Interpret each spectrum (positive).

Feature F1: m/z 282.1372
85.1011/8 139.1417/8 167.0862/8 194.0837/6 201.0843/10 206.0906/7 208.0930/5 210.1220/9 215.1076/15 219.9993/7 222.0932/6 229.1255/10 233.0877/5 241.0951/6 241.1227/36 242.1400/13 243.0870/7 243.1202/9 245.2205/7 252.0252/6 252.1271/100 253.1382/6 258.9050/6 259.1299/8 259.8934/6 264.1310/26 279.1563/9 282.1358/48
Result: Losses from the precursor: CH2O to 252.1271. By mass alone: 85.1011 C6H13+. Retention 10.0 min.

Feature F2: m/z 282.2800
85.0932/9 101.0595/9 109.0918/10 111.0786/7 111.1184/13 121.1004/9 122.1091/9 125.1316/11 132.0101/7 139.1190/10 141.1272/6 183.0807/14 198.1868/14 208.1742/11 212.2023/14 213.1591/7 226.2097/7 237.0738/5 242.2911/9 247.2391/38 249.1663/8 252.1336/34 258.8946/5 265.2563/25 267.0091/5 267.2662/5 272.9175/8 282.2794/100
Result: Assigned ions: 212.2023 C13H26NO+, 198.1868 C12H24NO+, 141.1272 C9H17O+, 125.1316 C9H17+, 121.1004 C9H13+. C18H36NO+; most likely C18H35NO as [M+H]+. No structure assigned. Retention 10.1 min.

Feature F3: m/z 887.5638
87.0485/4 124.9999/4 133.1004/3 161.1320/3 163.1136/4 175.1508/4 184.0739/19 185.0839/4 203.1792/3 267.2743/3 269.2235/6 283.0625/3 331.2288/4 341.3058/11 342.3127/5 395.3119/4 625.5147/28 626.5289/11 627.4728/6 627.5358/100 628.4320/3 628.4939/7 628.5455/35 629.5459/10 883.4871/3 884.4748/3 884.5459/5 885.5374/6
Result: Main product ions: 627.5358 C41H71O4+, 341.3058 C21H41O3+, 124.9999 C2H6O4P+. Likely the lipid PI 38:4 (C47H83O13P, [M+H]+). Confidence 0.74. Retention 10.0 min.

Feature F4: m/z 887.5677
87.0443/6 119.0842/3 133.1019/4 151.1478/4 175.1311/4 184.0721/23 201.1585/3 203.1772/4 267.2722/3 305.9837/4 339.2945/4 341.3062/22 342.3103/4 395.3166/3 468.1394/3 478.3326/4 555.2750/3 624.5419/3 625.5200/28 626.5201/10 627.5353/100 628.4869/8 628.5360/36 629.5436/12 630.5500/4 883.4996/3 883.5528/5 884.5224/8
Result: Assigned ions: 627.5353 C41H71O4+, 341.3062 C21H41O3+. A weak lead: PI 38:4, C47H83O13P, [M+H]+. Confidence 0.51. Retention 10.0 min.

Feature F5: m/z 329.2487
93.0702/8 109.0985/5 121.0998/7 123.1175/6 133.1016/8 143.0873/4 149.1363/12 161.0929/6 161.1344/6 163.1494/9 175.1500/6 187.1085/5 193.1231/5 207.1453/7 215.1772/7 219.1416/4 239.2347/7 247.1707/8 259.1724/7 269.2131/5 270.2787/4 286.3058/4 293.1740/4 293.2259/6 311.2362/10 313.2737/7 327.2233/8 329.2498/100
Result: Losses from the precursor: H2O to 311.2362, 2 H2O to 293.2259. Fragment formulas: 311.2362 C22H31O+, 163.1494 C12H19+. Ion formula probably C22H33O2+. Retention 10.0 min.

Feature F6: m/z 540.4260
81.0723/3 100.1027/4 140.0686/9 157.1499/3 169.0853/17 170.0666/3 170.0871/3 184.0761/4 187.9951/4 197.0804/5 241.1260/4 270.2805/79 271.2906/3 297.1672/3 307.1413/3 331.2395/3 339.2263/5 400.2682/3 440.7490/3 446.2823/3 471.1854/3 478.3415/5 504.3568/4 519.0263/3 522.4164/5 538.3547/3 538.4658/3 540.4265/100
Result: Ion formula probably C31H58NO6+. Confidence 0.55. Retention 9.8 min.

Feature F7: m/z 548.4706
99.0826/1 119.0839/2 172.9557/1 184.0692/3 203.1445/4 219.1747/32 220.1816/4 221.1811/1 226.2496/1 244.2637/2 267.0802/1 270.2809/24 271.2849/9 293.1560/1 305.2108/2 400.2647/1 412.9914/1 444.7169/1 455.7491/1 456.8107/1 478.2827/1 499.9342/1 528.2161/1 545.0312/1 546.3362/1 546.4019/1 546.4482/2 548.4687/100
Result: Tentative formulas, best first: C34H62NO4+ (67% of fragment height). Retention 9.9 min.

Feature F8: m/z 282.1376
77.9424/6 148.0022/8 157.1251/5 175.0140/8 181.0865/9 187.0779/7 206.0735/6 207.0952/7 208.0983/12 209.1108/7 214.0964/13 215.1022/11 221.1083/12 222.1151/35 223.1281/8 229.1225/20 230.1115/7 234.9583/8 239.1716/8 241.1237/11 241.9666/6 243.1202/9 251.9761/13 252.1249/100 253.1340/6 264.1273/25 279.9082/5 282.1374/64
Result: Losses from the precursor: H2O to 264.1273, C2H4O2 to 222.1151. Tentative formulas, best first: C11H24NO5S+ (49% of fragment height). Retention 10.0 min.

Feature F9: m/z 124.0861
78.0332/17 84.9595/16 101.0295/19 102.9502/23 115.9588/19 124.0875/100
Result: Ion formula probably C6H10N3+. This scan alone may not settle the call. Retention 10.1 min.

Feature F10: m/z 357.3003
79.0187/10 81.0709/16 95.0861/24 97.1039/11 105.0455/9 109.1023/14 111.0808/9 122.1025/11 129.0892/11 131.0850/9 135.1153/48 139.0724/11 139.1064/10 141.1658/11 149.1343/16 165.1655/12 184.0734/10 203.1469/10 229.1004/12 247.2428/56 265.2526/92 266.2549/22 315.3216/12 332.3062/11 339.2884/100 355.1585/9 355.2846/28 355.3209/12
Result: Losses from the precursor: H2O to 339.2884. Fragments: 339.2884 C21H39O3+, 265.2526 C18H33O+. C21H41O4+; most likely C21H40O4 as [M+H]+. No structure assigned. Confidence 0.77. Retention 10.1 min.

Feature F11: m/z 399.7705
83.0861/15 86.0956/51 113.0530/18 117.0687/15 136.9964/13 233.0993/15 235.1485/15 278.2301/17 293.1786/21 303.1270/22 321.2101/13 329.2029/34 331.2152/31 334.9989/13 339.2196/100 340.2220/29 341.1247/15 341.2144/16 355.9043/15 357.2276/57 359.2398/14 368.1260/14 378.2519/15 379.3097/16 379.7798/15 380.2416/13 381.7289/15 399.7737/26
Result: By mass alone: 86.0956 C5H12N+, 83.0861 C6H11+. Retention 9.9 min.

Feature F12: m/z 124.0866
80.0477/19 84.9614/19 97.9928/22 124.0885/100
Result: The ion is C6H10N3+. This scan alone may not settle the call. Retention 10.0 min.

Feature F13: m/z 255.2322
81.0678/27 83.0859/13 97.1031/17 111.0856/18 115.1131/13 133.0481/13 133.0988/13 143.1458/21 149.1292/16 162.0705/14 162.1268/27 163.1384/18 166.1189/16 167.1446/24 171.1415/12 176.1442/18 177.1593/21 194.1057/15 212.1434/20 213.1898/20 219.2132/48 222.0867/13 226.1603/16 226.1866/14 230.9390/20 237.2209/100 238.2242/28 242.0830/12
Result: Losses from the precursor: H2O to 237.2209. Main product ions: 237.2209 C16H29O+, 83.0859 C6H11+. The ion is C16H31O2+. Retention 10.0 min.

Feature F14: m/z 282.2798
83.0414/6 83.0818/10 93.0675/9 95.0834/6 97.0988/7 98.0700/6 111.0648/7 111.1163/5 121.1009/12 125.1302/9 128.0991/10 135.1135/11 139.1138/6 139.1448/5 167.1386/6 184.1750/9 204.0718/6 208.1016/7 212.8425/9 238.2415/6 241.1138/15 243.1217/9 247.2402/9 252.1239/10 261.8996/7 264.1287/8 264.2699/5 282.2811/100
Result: Losses from the precursor: H2O to 264.2699. Main product ions: 247.2402 C18H31+, 121.1009 C9H13+. Ion formula probably C18H36NO+. Retention 10.1 min.

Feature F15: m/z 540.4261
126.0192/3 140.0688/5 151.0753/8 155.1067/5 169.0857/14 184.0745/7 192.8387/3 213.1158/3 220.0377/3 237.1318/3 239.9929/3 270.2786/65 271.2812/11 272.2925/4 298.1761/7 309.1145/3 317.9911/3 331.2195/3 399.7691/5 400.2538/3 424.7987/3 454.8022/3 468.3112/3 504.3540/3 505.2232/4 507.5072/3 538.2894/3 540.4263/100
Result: Fragment formulas: 272.2925 C17H38NO+, 270.2786 C17H36NO+, 184.0745 C12H10NO+, 169.0857 C9H13O3+, 155.1067 C9H15O2+, 151.0753 C9H11O2+. Ion formula probably C31H58NO6+. Confidence 0.55. Retention 9.8 min.

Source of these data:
Organism: Mus musculus
Mass spectrometer: Bruker impact HD (Q-TOF)
Material: fetal liver
Time: embryonic day 17.5
Dataset: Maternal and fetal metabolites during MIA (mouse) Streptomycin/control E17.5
Keywords: microbiome, fetomaternal, pregnancy, antibiotics
